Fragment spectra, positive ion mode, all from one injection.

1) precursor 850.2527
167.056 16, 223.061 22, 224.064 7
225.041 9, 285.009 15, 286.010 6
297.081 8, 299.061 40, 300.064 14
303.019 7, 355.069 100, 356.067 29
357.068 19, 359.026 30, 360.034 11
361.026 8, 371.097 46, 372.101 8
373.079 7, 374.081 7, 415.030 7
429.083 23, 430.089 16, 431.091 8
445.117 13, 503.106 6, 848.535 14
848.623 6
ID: Reads as siloxane background ion. Confidence 0.95. Elutes at 14.0 min.

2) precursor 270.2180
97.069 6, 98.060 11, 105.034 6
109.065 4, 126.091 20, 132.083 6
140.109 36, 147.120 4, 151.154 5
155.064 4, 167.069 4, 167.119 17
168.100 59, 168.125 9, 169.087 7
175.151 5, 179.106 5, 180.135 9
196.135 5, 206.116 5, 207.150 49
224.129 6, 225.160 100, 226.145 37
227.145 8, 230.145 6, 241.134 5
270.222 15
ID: C14H28N3O2+; most likely C14H27N3O2 as [M+H]+. No structure assigned. Confidence 0.85. Elutes at 12.4 min.
Peaks:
- 98.060 = C5H8NO+ (C9H20N2O lost)
- 105.034 = C7H5O+ (C7H23N3O lost)
- 109.065 = C7H9O+ (C7H19N3O lost)
- 126.091 = C7H12NO+ (C7H16N2O lost)
- 140.109 = C8H14NO+ (C6H14N2O lost)
- 167.119 = C9H15N2O+ (C5H13NO lost)
- 168.100 = C9H14NO2+ (C5H14N2 lost)
- 196.135 = C11H18NO2+ (C3H10N2 lost)
- 207.150 = C12H19N2O+ (C2H9NO lost)
- 225.160 = C12H21N2O2+ (C2H7N lost)

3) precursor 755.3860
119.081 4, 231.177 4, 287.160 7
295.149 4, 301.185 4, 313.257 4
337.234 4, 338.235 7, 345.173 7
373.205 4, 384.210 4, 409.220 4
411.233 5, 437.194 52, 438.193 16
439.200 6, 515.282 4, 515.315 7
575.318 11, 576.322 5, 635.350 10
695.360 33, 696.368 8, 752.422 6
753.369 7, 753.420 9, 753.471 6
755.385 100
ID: Neutral losses: C2H4O2 to 695.360, C6H12O6 to 575.318. Elutes at 10.6 min.

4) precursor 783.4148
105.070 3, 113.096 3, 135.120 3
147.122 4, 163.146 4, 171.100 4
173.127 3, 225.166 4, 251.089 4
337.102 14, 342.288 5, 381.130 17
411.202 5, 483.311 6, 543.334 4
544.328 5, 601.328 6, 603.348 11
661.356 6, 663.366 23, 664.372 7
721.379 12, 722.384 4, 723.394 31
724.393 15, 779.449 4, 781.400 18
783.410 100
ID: Neutral losses: C2H4O2 to 723.394, C6H12O6 to 603.348. Elutes at 10.9 min.

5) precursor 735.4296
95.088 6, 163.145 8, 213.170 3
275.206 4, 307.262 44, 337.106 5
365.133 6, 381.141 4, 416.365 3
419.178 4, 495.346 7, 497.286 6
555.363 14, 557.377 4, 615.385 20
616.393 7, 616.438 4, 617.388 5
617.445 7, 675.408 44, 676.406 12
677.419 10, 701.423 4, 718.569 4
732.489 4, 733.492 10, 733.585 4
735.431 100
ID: Neutral losses: C2H4O2 to 675.408, C6H12O6 to 555.363. Elutes at 12.1 min.

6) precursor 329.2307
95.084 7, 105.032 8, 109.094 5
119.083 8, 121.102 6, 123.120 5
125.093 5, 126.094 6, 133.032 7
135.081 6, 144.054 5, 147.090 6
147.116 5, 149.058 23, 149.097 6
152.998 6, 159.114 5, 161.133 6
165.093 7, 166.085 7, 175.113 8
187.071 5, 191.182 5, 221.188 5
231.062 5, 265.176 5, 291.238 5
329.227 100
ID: Fragments with one fitting formula: 121.102 C9H13+. Elutes at 10.6 min.

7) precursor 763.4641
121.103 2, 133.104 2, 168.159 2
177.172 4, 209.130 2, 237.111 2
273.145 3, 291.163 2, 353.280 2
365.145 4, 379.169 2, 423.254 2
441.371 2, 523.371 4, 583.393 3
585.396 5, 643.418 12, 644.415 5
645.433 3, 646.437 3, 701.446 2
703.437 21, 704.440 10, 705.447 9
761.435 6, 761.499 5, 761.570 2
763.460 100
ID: Neutral losses: C2H4O2 to 703.437. Fragments with one fitting formula: 121.103 C9H13+. Elutes at 12.2 min.

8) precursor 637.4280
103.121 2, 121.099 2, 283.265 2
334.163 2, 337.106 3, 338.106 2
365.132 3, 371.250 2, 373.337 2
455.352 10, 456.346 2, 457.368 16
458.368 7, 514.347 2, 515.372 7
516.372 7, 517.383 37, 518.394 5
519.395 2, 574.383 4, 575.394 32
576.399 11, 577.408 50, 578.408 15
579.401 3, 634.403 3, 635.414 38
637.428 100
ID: Tentative composition C34H62NaO9+. Confidence 0.69. Elutes at 12.1 min.
Peaks:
- 283.265 = C18H35O2+
- 455.352 = C28H48NaO3+ (C6H14O6 lost)
- 457.368 = C28H50NaO3+ (C6H12O6 lost)
- 577.408 = C32H58NaO7+ (C2H4O2 lost)
- 637.428 = C34H62NaO9+ (precursor)

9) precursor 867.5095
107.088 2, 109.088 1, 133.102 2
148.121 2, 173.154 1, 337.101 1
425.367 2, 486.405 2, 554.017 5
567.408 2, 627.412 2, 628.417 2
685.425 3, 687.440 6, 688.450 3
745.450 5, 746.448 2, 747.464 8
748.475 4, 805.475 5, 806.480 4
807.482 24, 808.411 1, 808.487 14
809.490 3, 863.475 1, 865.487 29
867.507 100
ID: Neutral losses: C2H4O2 to 807.482, C6H12O6 to 687.440. Elutes at 11.7 min.

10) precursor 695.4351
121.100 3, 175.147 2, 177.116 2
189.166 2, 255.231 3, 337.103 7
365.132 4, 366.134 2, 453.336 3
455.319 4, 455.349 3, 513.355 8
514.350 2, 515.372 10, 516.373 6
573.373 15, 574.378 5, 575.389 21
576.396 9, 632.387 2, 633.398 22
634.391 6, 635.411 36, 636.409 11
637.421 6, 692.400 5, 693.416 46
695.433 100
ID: Neutral losses: C2H4O2 to 635.411, C6H12O6 to 515.372. Elutes at 11.7 min.

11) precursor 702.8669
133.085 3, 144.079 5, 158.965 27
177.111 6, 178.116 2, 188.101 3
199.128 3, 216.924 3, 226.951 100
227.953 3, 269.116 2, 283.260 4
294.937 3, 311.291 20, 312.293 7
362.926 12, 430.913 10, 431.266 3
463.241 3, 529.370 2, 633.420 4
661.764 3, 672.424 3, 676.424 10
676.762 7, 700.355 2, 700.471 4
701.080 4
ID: Likely salt cluster ion: C7H14O21P2Na9+. This scan alone may not settle the call. Confidence 0.54. Elutes at 14.3 min.

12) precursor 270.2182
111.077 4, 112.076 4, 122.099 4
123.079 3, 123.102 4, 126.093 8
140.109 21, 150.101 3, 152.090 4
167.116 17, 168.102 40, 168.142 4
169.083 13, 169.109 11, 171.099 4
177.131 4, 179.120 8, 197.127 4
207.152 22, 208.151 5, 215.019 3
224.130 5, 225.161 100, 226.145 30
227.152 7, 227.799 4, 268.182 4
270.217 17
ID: Tentative composition C14H28N3O2+. Confidence 0.86. Elutes at 13.7 min.
Peaks:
- 112.076 = C6H10NO+ (C8H18N2O lost)
- 126.093 = C7H12NO+ (C7H16N2O lost)
- 140.109 = C8H14NO+ (C6H14N2O lost)
- 167.116 = C9H15N2O+ (C5H13NO lost)
- 168.102 = C9H14NO2+ (C5H14N2 lost)
- 197.127 = C10H17N2O2+ (C4H11N lost)
- 225.161 = C12H21N2O2+ (C2H7N lost)
- 270.217 = C14H28N3O2+ (precursor)

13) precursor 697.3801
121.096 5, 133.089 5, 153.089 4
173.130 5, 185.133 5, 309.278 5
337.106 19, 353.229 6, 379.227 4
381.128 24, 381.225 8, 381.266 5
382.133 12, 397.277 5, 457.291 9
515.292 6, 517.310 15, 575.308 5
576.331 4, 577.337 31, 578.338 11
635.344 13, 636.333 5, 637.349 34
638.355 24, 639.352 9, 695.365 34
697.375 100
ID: No annotation. Elutes at 10.9 min.

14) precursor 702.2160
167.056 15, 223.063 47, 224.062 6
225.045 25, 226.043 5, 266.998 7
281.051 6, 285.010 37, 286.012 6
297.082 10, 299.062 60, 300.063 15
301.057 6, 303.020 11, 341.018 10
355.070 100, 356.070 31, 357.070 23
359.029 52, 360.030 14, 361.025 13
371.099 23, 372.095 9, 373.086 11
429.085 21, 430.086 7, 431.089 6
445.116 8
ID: Reads as siloxane background ion. Confidence 0.95. Elutes at 12.9 min.

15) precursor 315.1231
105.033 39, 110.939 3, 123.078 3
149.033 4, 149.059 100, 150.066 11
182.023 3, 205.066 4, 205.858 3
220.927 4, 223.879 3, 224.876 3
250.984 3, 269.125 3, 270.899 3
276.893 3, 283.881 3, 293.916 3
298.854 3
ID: Tentatively Diethylene glycol dibenzoate, O=C(OCCOCCOC(=O)c1ccccc1)c1ccccc1 (C18H18O5, [M+H]+). This ion alone may not settle the call. Confidence 0.51. Elutes at 16.0 min.
Peaks:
- 105.033 = C7H5O+
- 149.059 = C9H9O2+ (C9H10O3 lost)

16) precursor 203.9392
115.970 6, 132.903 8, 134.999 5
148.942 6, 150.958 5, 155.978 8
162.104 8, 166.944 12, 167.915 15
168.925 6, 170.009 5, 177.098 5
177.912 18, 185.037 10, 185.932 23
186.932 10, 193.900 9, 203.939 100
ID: Reads as inorganic or metal-containing ion. This scan alone may not settle the call. Confidence 0.78. Elutes at 16.0 min.

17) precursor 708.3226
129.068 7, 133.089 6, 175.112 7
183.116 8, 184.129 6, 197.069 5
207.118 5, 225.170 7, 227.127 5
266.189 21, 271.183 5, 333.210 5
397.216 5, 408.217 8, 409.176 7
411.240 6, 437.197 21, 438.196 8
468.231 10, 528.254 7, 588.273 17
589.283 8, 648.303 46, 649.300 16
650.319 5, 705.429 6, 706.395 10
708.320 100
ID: Neutral losses: C2H4O2 to 648.303, C6H12O6 to 528.254. Elutes at 10.5 min.

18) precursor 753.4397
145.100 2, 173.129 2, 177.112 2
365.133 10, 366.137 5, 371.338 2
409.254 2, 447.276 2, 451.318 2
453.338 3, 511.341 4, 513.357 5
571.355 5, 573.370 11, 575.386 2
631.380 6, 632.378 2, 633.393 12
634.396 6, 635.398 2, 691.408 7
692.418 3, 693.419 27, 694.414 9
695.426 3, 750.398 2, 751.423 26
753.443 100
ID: Neutral losses: C2H4O2 to 693.419, C6H12O6 to 573.370. Elutes at 11.4 min.

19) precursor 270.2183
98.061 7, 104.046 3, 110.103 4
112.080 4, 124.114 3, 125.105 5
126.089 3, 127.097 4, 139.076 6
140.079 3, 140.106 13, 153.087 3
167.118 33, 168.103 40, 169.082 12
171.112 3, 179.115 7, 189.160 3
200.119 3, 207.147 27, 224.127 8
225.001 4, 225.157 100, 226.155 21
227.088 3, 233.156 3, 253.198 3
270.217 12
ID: C14H28N3O2+; most likely C14H27N3O2 as [M+H]+. No structure assigned. Confidence 0.85. Elutes at 12.8 min.
Peaks:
- 98.061 = C5H8NO+ (C9H20N2O lost)
- 139.076 = C8H11O2+ (C6H17N3 lost)
- 140.106 = C8H14NO+ (C6H14N2O lost)
- 167.118 = C9H15N2O+ (C5H13NO lost)
- 168.103 = C9H14NO2+ (C5H14N2 lost)
- 207.147 = C12H19N2O+ (C2H9NO lost)
- 225.157 = C12H21N2O2+ (C2H7N lost)
- 226.155 = C11H20N3O2+ (C3H8 lost)
- 270.217 = C14H28N3O2+ (precursor)

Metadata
Organism listed for the study: Colostethus panamansis
Mass spectrometer: maXis
Study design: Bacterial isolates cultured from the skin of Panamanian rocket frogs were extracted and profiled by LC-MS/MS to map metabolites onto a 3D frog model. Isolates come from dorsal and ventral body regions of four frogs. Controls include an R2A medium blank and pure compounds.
Sample metadata: extract: ethyl acetate; setting: ventral skin; medium: R2A broth
Title: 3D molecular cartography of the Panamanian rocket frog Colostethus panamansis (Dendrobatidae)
